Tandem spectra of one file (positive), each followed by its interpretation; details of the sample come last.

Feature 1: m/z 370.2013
85.0261 0.03
91.0534 0.03
105.0199 0.05
119.0496 0.07 C8H7O+
127.0386 0.03
137.0592 0.41 C8H9O2+
138.0625 0.03
159.0272 0.03
164.0703 0.34 C9H10NO2+
165.0707 0.03
167.0735 0.03
190.1596 0.05 C13H20N+
234.1493 0.88 C14H20NO2+
235.1540 0.17
236.1507 0.03
300.1242 0.11 C17H18NO4+
301.1242 0.03
370.2000 1.00 precursor
Call: Best ion formula, uncertain: C22H28NO4+. It comes off at 4.3 min.

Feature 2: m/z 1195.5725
127.0387 0.10 C6H7O3+
133.0492 0.18 C5H9O4+
145.0494 0.33 C6H9O4+
163.0600 0.44 C6H11O5+
167.1068 0.11 C10H15O2+
241.0707 0.06 C11H13O6+
253.1952 0.86 C19H25+
254.1986 0.17
259.0810 0.17 C11H15O7+
271.2057 0.89 C19H27O+
272.2089 0.18
283.2422 0.08 C21H31+
295.1021 0.37 C11H19O9+
325.1134 0.23 C12H21O10+
379.3003 0.06 C27H39O+
397.3105 0.49 C27H41O2+
398.3141 0.14
415.3211 1.00 C27H43O3+
416.3250 0.27
433.2586 0.26 C25H37O6+
434.2626 0.07
559.3629 0.09
577.3736 0.96
578.3768 0.34
579.3805 0.07
739.4264 0.39 C39H63O13+
740.4304 0.17
1195.5734 0.46 precursor
Call: [M+H]+ of C56H90O27; a weak lead is CC1=C(CCC(C)COC2OC(CO)C(O)C(O)C2O)OC2CC3C4CC=C5CC(OC6OC(CO)C(OC7OC(CO)C(O)C(OC8OCC(O)C(O)C8O)C7OC7OC(CO)C(O)C(O)C7O)C(O)C6O)CCC5(C)C4CCC3(C)C12 or something close to it. Class: Steroids and steroid derivatives. It comes off at 4.5 min.
Possible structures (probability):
  0.40 CC1=C(CCC(C)COC2OC(CO)C(O)C(O)C2O)OC2CC3C4CC=C5CC(OC6OC(CO)C(OC7OC(CO)C(O)C(OC8OCC(O)C(O)C8O)C7OC7OC(CO)C(O)C(O)C7O)C(O)C6O)CCC5(C)C4CCC3(C)C12 as [M+H]+
  0.10 CC(CCC1(O)OC2CC3C4CC=C5CC(OC6OC(CO)C(OC7OC(COC8OCC(O)C(O)C8O)C(OC8OC(CO)C(O)C(O)C8O)C(O)C7O)C(O)C6O)CCC5(C)C4CCC3(C)C2C1C)COC1OC(CO)C(O)C(O)C1O as [M+H-H2O]+
  0.50 something else

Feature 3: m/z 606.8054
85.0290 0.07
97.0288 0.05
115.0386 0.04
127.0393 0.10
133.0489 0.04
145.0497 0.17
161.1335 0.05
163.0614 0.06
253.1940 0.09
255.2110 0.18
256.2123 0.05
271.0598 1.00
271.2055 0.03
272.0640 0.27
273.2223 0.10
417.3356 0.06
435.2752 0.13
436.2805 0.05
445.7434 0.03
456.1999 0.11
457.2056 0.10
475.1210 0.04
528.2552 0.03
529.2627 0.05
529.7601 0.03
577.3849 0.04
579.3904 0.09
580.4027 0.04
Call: Low-mass fragments fit 145.0497 C6H9O4+, 127.0393 C6H7O3+, 85.0290 C4H5O2+. It comes off at 4.6 min.

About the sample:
Source given for the study: food metagenome
Instrument: maXis
Material: food and beverage
Extract: ethanol
Method: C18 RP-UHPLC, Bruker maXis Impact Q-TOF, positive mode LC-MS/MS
Title: Global Foodomics dataset 3500
